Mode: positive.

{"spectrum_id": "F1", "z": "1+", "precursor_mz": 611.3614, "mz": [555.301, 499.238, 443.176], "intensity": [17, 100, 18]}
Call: Ion formula probably C40H52O3P+. Class: Benzene and substituted derivatives. (p = 0.66). Retention 15.6 min.
Chance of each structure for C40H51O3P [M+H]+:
  CC(C)(C)c1ccc(OP(Oc2ccc(-c3ccccc3)cc2)Oc2ccc(C(C)(C)C)cc2C(C)(C)C)c(C(C)(C)C)c1 (in silico), p=10%
  something else, p=90%
Annotated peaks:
  555.301 C36H44O3P+ loss of C4H8
  499.238 C32H36O3P+
  443.176 C28H28O3P+

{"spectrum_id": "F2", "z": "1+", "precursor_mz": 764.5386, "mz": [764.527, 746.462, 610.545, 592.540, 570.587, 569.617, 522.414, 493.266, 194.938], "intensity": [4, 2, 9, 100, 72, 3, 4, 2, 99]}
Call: Ion formula probably C40H79NO10P+. A better scan would help confirm this. Retention 15.6 min.

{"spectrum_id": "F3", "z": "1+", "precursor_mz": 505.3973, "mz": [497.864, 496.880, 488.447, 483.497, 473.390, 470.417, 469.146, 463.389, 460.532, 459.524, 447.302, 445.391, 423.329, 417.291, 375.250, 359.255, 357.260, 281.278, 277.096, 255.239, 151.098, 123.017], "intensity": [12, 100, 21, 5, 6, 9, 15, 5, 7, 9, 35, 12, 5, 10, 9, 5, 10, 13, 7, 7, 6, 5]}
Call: Ion formula probably C30H53N2O4+. A better scan would help confirm this. Some main peaks are unassigned, so the spectrum may be mixed. Retention 15.6 min.

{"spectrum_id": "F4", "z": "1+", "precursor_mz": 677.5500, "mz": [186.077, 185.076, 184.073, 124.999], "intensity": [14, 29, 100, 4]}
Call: Reads as inorganic or metal-containing ion. A better scan would help confirm this. (p = 0.72). Retention 15.6 min.

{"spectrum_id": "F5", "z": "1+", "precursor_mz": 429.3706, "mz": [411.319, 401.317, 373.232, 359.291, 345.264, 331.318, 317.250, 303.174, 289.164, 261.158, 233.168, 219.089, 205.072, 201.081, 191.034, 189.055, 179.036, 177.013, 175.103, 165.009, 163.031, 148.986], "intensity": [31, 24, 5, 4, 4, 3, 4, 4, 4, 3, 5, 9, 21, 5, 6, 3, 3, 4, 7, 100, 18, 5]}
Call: Composition C29H49O2+; not identified further. A better scan would help confirm this. Some main peaks are unassigned, so the spectrum may be mixed. Retention 15.7 min.

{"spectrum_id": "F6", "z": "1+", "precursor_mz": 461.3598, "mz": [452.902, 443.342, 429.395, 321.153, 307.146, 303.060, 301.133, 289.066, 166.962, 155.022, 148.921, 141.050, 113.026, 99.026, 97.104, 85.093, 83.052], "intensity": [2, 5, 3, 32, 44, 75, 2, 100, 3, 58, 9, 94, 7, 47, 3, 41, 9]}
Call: Ion formula probably C29H49O4+. A better scan would help confirm this. Some main peaks are unassigned, so the spectrum may be mixed. Retention 16.1 min.

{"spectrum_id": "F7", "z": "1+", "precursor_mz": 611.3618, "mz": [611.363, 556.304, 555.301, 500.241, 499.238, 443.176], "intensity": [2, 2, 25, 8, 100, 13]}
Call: Ion formula probably C40H52O3P+. (p = 0.66). Retention 16.2 min.
Chance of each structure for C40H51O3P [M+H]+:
  CC(C)(C)c1ccc(OP(Oc2ccc(-c3ccccc3)cc2)Oc2ccc(C(C)(C)C)cc2C(C)(C)C)c(C(C)(C)C)c1 (in silico), p=10%
  something else, p=90%
Annotated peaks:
  611.363 precursor
  555.301 C36H44O3P+ loss of C4H8
  499.238 C32H36O3P+
  443.176 C28H28O3P+

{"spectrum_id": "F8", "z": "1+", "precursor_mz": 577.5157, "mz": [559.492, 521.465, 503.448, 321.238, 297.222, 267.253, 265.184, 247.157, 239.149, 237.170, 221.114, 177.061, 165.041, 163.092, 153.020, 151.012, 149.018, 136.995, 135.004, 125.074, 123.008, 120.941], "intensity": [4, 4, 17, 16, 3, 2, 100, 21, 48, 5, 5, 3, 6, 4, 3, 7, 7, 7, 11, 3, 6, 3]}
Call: Composition C37H69O4+; not identified further. A better scan would help confirm this. Retention 16.3 min.

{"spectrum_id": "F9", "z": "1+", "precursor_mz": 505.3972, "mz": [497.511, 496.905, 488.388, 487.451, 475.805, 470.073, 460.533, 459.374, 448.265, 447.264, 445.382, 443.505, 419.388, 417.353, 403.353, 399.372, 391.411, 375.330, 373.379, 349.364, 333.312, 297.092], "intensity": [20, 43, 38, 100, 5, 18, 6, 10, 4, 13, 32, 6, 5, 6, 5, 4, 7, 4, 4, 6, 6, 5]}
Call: Ion formula probably C30H53N2O4+. A better scan would help confirm this. Some main peaks are unassigned, so the spectrum may be mixed. Retention 16.3 min.

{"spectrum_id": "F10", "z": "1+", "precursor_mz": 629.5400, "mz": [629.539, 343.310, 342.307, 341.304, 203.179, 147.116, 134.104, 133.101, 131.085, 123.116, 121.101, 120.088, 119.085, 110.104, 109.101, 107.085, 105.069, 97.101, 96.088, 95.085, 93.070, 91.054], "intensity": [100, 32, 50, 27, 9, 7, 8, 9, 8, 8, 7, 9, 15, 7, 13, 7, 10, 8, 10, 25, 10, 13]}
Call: By mass alone: 147.116 C11H15+, 133.101 C10H13+, 131.085 C10H11+, 123.116 C9H15+, 121.101 C9H13+, 119.085 C9H11+, 109.101 C8H13+, 107.085 C8H11+, 105.069 C8H9+, 97.101 C7H13+, 95.085 C7H11+, 93.070 C7H9+, 91.054 C7H7+. Retention 16.7 min.

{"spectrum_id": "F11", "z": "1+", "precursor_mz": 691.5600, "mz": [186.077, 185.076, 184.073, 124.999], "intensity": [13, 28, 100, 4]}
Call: Reads as inorganic or metal-containing ion. A better scan would help confirm this. (p = 0.77). Retention 16.8 min.

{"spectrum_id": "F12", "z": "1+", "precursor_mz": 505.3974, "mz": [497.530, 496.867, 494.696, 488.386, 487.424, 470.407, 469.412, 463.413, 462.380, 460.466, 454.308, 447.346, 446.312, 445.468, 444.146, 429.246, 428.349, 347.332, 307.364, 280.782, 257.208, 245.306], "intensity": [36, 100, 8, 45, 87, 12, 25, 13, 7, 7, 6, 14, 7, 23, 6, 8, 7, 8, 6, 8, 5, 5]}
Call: Ion formula probably C30H53N2O4+. A better scan would help confirm this. Some main peaks are unassigned, so the spectrum may be mixed. Retention 17.0 min.

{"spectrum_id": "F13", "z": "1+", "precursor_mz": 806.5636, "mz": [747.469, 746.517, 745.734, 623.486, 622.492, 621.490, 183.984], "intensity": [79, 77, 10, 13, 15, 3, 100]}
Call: Ion formula probably C46H81NO8P+. A better scan would help confirm this. Some main peaks are unassigned, so the spectrum may be mixed. Retention 17.4 min.

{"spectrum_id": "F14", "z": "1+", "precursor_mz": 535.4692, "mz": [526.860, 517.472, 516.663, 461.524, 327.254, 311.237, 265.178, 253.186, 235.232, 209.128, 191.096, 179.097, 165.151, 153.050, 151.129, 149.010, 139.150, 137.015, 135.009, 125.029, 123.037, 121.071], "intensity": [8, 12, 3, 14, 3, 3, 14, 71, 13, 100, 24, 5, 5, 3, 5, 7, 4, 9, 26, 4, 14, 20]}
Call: Composition C34H63O4+; not identified further. A better scan would help confirm this. Retention 17.8 min.

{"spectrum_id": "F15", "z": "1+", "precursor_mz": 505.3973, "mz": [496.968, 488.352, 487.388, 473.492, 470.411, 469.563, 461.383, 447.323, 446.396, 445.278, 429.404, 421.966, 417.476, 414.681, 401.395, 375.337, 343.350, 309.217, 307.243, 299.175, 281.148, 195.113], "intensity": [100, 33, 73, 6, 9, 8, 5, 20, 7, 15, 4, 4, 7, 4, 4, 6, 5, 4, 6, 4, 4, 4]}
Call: Ion formula probably C30H53N2O4+. Retention 17.8 min.

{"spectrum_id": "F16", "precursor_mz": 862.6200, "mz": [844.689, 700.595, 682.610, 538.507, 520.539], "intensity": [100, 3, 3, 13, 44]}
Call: Composition C46H88NO13+; not identified further. A better scan would help confirm this. Some main peaks are unassigned, so the spectrum may be mixed. Retention 18.0 min.

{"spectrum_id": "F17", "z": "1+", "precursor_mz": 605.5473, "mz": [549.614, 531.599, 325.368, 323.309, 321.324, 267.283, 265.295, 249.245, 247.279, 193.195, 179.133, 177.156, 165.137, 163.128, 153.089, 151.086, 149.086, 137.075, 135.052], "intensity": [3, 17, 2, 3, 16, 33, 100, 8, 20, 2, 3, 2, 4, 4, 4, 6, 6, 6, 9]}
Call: Composition C39H73O4+; not identified further. A better scan would help confirm this. Retention 18.3 min.

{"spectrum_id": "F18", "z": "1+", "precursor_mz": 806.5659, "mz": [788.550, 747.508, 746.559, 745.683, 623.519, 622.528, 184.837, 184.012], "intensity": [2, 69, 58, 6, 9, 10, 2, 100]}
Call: Ion formula probably C46H81NO8P+. Class: Glycerophospholipids. A better scan would help confirm this. (p = 0.77). Retention 18.3 min.
Annotated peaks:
  746.559 C45H79O6P+•
  623.519 C45H67O+

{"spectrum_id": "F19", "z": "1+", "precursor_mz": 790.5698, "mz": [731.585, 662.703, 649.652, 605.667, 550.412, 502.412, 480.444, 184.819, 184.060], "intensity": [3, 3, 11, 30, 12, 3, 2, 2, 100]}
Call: Ion formula probably C46H81NO7P+. A better scan would help confirm this. (p = 0.70). Retention 19.0 min.
Annotated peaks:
  550.412 C33H59O4P+•
  184.060 C8H10NO4+

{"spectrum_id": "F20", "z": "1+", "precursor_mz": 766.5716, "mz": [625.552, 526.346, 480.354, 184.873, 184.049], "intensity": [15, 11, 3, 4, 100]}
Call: Ion formula probably C44H81NO7P+. A better scan would help confirm this. (p = 0.67). Retention 19.3 min.
Annotated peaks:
  625.552 C42H73O3+

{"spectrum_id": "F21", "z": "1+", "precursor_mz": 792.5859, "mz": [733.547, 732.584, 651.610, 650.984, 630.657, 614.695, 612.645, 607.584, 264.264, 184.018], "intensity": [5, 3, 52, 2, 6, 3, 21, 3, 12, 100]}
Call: Ion formula probably C46H83NO7P+. A better scan would help confirm this. Some main peaks are unassigned, so the spectrum may be mixed. Retention 19.3 min.

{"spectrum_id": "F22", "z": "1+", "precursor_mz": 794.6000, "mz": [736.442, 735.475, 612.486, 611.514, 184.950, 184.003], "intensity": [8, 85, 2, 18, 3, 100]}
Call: Ion formula probably C46H85NO7P+. A better scan would help confirm this. (p = 0.71). Retention 19.7 min.
Annotated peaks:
  611.514 C37H72O4P+

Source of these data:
Sample origin: Homo sapiens
Acquired on: LTQ Velos ETD
Clinical group: undiagnosed disease network participant (proband or relative)
Material: blood plasma
Method: LC-MS/MS lipidomics, positive mode
Study: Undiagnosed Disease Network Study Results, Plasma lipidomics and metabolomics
